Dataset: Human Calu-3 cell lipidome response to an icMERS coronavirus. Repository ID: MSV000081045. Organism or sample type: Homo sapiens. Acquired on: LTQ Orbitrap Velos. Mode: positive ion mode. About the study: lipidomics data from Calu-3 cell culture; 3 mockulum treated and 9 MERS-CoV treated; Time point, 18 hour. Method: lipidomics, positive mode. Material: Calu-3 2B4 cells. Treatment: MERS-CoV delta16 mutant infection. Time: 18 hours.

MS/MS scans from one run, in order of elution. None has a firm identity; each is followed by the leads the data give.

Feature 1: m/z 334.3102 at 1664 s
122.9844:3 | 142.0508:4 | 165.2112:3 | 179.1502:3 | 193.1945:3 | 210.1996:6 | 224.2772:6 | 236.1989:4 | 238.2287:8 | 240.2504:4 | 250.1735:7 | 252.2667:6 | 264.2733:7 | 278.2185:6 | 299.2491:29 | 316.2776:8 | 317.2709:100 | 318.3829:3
Best ion formula, uncertain: C22H40NO+.

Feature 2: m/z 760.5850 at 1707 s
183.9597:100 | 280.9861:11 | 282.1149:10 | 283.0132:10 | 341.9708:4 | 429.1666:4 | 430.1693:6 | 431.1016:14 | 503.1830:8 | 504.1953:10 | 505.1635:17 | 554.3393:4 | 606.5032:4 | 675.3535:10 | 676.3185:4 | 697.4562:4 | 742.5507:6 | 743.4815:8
Best ion formula, uncertain: C42H83NO8P+. A better scan would help confirm this. Some main peaks are unassigned, so the spectrum may be mixed.

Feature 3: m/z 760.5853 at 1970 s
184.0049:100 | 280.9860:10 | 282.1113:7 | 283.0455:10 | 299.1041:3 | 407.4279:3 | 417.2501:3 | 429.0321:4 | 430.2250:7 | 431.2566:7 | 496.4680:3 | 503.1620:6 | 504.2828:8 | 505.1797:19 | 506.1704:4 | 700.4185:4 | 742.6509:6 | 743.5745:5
Best ion formula, uncertain: C42H83NO8P+. A better scan would help confirm this. Some main peaks are unassigned, so the spectrum may be mixed.
